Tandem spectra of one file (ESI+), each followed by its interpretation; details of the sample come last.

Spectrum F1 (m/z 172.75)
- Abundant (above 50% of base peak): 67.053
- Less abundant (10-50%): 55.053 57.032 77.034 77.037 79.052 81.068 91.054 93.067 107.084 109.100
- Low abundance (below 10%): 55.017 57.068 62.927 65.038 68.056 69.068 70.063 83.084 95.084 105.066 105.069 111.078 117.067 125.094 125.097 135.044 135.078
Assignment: Not annotated. Retention 18.8 min.

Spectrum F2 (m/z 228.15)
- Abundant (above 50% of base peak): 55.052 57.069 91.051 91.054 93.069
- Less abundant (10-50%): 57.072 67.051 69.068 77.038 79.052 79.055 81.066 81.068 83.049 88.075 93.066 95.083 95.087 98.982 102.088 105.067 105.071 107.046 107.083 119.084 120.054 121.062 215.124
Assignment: Low-mass fragments fit 91.054 C7H7+, 79.055 C6H7+. Commonly read as 91.054 (benzyl or tropylium), though other structures fit. Retention 18.8 min.

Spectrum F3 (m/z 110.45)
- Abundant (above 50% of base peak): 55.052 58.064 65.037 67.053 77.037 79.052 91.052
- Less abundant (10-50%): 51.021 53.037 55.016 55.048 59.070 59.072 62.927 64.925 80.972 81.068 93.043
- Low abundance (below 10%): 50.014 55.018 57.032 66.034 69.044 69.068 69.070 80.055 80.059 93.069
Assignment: No annotation. Retention 18.8 min.

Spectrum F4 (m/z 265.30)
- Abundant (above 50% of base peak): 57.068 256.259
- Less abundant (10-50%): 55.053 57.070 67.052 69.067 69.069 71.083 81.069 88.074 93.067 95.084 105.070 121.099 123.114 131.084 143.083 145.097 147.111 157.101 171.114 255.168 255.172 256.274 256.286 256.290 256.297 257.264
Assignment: Low-mass fragments fit 57.070 C4H9+. Retention 18.8 min.

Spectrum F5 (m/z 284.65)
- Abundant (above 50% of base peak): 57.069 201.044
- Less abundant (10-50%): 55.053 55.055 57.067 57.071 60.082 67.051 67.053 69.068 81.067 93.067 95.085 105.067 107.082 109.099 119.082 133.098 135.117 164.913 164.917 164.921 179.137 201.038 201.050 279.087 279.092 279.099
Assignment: Unassigned. Retention 18.8 min.

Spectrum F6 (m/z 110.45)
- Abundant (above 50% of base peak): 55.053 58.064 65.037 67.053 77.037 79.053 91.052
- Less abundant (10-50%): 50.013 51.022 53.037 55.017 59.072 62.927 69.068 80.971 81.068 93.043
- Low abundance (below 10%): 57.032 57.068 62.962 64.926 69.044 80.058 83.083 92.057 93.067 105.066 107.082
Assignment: No annotation. Retention 18.8 min.

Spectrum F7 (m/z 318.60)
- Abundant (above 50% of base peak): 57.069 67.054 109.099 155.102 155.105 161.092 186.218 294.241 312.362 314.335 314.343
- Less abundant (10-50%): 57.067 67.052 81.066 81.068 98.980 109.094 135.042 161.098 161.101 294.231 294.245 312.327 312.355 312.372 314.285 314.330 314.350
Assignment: Low-mass fragments fit 67.054 C5H7+. Retention 18.8 min.

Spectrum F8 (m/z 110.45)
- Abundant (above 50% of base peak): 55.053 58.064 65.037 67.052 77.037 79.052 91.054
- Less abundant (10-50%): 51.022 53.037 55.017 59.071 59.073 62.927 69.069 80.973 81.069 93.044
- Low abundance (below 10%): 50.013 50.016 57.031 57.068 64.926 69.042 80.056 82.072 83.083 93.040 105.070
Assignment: Not annotated. Retention 18.8 min.

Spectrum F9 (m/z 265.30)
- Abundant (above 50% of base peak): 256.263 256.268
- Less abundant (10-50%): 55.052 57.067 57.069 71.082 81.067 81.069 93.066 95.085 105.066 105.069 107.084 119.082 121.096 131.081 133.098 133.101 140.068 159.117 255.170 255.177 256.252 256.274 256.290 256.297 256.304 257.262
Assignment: No confident match or formula. Retention 18.8 min.

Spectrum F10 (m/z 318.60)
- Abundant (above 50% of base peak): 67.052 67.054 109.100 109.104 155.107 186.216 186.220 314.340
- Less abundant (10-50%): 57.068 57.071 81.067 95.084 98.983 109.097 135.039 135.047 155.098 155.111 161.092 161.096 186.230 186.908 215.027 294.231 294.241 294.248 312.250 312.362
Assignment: Low-mass fragments fit 67.054 C5H7+. Retention 18.8 min.

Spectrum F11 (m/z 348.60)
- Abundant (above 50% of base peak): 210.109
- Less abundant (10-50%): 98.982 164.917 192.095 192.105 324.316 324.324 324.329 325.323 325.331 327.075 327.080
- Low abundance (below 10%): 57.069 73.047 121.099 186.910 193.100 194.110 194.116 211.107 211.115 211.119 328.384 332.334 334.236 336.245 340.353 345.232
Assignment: Not annotated. Retention 18.8 min.

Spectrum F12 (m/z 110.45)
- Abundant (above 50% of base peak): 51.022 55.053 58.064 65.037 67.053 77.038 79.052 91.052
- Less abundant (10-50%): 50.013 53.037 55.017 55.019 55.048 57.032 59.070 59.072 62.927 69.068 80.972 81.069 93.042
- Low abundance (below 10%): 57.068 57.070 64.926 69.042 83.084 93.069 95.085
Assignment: No annotation. Retention 18.8 min.

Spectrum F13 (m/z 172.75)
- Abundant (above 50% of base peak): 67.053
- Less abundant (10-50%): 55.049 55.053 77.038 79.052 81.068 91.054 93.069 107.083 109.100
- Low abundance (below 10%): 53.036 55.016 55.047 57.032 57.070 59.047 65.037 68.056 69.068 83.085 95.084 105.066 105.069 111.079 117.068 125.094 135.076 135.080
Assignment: No confident match or formula. Retention 18.8 min.

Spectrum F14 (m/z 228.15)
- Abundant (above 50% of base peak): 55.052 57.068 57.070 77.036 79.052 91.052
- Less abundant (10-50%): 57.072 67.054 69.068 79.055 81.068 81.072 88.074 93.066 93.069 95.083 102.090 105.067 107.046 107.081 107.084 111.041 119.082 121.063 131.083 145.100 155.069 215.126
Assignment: Low-mass fragments fit 79.055 C6H7+, 67.054 C5H7+, 57.070 C4H9+. Retention 18.8 min.

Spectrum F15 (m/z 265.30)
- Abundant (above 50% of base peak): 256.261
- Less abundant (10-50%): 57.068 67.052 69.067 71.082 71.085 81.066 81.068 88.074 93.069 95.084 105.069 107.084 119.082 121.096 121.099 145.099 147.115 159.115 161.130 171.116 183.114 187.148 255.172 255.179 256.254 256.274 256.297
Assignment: No annotation. Retention 18.8 min.

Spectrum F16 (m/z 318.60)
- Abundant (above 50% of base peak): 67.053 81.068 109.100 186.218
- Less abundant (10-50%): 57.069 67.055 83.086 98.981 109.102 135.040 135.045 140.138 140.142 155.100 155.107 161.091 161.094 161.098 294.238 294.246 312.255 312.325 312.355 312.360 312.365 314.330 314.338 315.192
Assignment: No confident match or formula. Retention 18.8 min.

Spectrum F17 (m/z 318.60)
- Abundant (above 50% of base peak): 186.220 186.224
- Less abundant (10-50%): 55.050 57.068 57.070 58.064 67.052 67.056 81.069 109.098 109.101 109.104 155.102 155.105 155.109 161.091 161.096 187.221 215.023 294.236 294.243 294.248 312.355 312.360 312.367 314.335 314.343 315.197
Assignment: Low-mass fragments fit 109.101 C8H13+, 57.070 C4H9+. Retention 18.8 min.

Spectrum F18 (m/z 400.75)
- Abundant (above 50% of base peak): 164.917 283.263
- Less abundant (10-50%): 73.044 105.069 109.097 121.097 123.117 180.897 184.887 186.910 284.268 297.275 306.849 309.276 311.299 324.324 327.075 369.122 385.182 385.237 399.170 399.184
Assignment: Low-mass fragments fit 123.117 C9H15+, 121.097 C4H13N2O2+. Retention 18.8 min.

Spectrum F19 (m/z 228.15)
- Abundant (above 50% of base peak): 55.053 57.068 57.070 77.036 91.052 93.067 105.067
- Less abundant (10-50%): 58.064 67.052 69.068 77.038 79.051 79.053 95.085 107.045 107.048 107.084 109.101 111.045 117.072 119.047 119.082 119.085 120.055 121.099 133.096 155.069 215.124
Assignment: Low-mass fragments fit 109.101 C8H13+, 95.085 C7H11+, 57.070 C4H9+. Retention 18.8 min.

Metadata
Source given for the study: Water
Preparation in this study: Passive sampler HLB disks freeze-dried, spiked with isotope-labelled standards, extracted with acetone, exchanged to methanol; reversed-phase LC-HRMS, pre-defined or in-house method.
Material: river water passive sampler extract
Method: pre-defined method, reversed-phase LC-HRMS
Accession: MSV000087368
